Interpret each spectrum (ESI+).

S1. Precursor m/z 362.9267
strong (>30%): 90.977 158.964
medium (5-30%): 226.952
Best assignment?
Reads as salt cluster ion (C5H5O10Na6+). Confidence 0.94. RT = 483 s

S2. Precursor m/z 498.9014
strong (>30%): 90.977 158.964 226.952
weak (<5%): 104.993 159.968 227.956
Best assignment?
Reads as salt cluster ion (C7H3O10F6Na6+). Confidence 0.96. RT = 483 s

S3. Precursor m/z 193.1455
strong (>30%): 110.072 [C5H8N3+ (C5H9N lost)] 111.092 [C6H11N2+ (C4H6N2 lost)] 112.087 [C5H10N3+ (C5H7N lost)] 136.087 [C7H10N3+ (C3H7N lost)] 149.082 [C7H9N4+ (C3H8 lost)] 150.103 [C8H12N3+ (C2H5N lost)] 151.098 [C7H11N4+ (C3H6 lost)] 153.114 [C7H13N4+ (C3H4 lost)] 177.114 193.146 [C10H17N4+ (precursor)]
medium (5-30%): 56.050 [C3H6N+ (C7H11N3 lost)] 59.061 [C2H7N2+ (C8H10N2 lost)] 67.030 [C3H3N2+ (C7H14N2 lost)] 68.050 [C4H6N+ (C6H11N3 lost)] 70.066 [C4H8N+ (C6H9N3 lost)] 83.061 [C4H7N2+ (C6H10N2 lost)] 85.076 [C4H9N2+ (C6H8N2 lost)] 95.061 [C5H7N2+ (C5H10N2 lost)] 97.076 [C5H9N2+ (C5H8N2 lost)] 98.071 [C4H8N3+ (C6H9N lost)] 108.056 [C5H6N3+ (C5H11N lost)] 109.076 [C6H9N2+ (C4H8N2 lost)] 111.079 119.050 122.072 [C6H8N3+ (C4H9N lost)] 124.087 [C6H10N3+ (C4H7N lost)] 125.083 [C5H9N4+ (C5H8 lost)] 134.072 [C7H8N3+ (C3H9N lost)] 135.092 [C8H11N2+ (C2H6N2 lost)] 138.103 [C7H12N3+ (C3H5N lost)] 146.097 152.082 152.106 [C7H12N4+•] 152.119 [C8H14N3+ (C2H3N lost)] 175.098 176.119 [C10H14N3+ (NH3 lost)]
Annotation?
Ion formula probably C10H17N4+. A better scan would help confirm this. Confidence 0.75. RT = 484 s

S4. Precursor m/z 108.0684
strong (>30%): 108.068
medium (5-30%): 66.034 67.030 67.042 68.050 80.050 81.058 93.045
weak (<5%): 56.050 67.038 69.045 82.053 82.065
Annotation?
Mass differences fit HCN to 81.058. Low-mass fragments fit 93.045 C5H5N2+, 80.050 C5H6N+, 68.050 C4H6N+, 67.030 C3H3N2+, 66.034 C4H4N+. No confident formula. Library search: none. RT = 484 s

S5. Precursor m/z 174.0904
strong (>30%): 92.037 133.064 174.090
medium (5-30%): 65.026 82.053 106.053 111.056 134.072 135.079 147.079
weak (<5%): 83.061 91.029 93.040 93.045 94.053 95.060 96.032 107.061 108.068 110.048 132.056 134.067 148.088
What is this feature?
Mass differences fit HCN to 147.079. Low-mass fragments fit 134.072 C7H8N3+. No confident formula. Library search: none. RT = 486 s

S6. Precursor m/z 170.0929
strong (>30%): 59.061 [C2H7N2+ (C5H5NO2 lost)] 83.061 [C4H7N2+ (C3H5NO2 lost)] 111.092 [C6H11N2+ (CHNO2 lost)] 124.087 [C6H10N3+ (CH2O2 lost)] 154.134
medium (5-30%): 56.050 [C3H6N+ (C4H6N2O2 lost)] 58.066 [C3H8N+ (C4H4N2O2 lost)] 60.045 [C2H6NO+ (C5H6N2O lost)] 72.045 [C3H6NO+ (C4H6N2O lost)] 72.081 [C4H10N+ (C3H2N2O2 lost)] 84.045 [C4H6NO+ (C3H6N2O lost)] 85.076 [C4H9N2+ (C3H3NO2 lost)] 87.055 [C3H7N2O+ (C4H5NO lost)] 89.071 [C3H9N2O+ (C4H3NO lost)] 90.021 97.076 [C5H9N2+ (C2H3NO2 lost)] 98.071 [C4H8N3+ (C3H4O2 lost)] 99.092 [C5H11N2+ (C2HNO2 lost)] 100.087 [C4H10N3+ (C3H2O2 lost)] 110.072 [C5H8N3+ (C2H4O2 lost)] 113.108 125.071 [C6H9N2O+ (CH3NO lost)] 125.091 126.103 [C6H12N3+ (CO2 lost)] 128.082 [C5H10N3O+ (C2H2O lost)] 130.040 131.048 152.119 170.093 [C7H12N3O2+ (precursor)]
weak (<5%): 70.065 [C4H8N+ (C3H4N2O2 lost)] 71.061 111.055 112.087 [C5H10N3+ (C2H2O2 lost)] 130.050 142.098 [C6H12N3O+ (CO lost)] 144.056
Identity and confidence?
Ion C7H12N3O2+, likely [M+H]+ of C7H11N3O2; structure open. Confidence 0.78. RT = 489 s.
Candidates, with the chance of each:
1-Methyl-L-histidine, Cn1cnc(CC(N)C(=O)O)c1 as [M+H]+ (0.06)
3-methylhistidine, C[n+]1c[nH]cc1CC(N)C(=O)O as [M+H]+ (0.06)
2-(1H-imidazol-5-ylmethylamino)propanoic acid, CC(NCc1cnc[nH]1)C(=O)O as [M+H]+ (0.04)
not listed (0.84)

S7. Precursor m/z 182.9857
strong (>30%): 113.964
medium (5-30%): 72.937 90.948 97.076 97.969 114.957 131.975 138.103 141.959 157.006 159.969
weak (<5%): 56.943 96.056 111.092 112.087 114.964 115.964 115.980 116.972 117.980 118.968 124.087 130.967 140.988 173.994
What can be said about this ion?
Reads as inorganic or metal-containing ion. Confidence 0.80. RT = 491 s

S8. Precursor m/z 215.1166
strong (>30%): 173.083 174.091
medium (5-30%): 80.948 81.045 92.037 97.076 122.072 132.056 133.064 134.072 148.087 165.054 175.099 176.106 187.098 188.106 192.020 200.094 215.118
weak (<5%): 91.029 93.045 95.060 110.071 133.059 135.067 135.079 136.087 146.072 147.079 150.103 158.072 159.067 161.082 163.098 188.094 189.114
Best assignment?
Mass differences fit HCN to 188.106. Low-mass fragments fit 97.076 C5H9N2+, 81.045 C4H5N2+. No confident formula. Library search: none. RT = 491 s

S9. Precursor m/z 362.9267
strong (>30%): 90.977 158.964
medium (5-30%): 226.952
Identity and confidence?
Reads as salt cluster ion (C5H5O10Na6+). Confidence 0.94. RT = 493 s

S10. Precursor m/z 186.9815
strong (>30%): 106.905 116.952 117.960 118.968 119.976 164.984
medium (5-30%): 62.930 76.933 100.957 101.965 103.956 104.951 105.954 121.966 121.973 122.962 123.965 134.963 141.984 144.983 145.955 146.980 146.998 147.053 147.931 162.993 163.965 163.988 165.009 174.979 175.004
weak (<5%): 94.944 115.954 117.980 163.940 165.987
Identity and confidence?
Reads as inorganic or metal-containing ion. Confidence 0.80. RT = 501 s

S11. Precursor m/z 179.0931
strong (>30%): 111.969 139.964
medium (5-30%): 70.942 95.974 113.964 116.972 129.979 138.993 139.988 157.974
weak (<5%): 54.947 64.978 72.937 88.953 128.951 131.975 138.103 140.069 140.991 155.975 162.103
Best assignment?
Ion formula probably C8H11N4O+. A better scan would help confirm this. Much of the strong signal is not assigned to this ion. RT = 501 s

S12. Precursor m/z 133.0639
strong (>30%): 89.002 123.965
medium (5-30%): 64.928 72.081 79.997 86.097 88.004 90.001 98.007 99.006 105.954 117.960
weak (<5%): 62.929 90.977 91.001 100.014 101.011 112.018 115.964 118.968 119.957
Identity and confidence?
Low-mass fragments fit 86.097 C5H12N+, 72.081 C4H10N+. No confident formula. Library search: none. RT = 501 s

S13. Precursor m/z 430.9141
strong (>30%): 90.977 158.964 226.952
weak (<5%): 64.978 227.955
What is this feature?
Reads as salt cluster ion (C6H6O12Na7+). Confidence 0.84. RT = 503 s

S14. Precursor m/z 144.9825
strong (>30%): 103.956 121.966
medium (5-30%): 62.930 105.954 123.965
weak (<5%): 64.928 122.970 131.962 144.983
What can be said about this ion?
Reads as inorganic or metal-containing ion. Confidence 0.80. RT = 504 s

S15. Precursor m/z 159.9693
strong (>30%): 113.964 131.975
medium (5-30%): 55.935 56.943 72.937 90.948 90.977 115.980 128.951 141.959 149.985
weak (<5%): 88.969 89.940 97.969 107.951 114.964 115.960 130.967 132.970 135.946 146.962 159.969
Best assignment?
Reads as inorganic or metal-containing ion. Confidence 0.80. RT = 507 s

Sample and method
Acquired on: Q Exactive
Method: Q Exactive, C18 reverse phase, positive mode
Run type: blank
Study: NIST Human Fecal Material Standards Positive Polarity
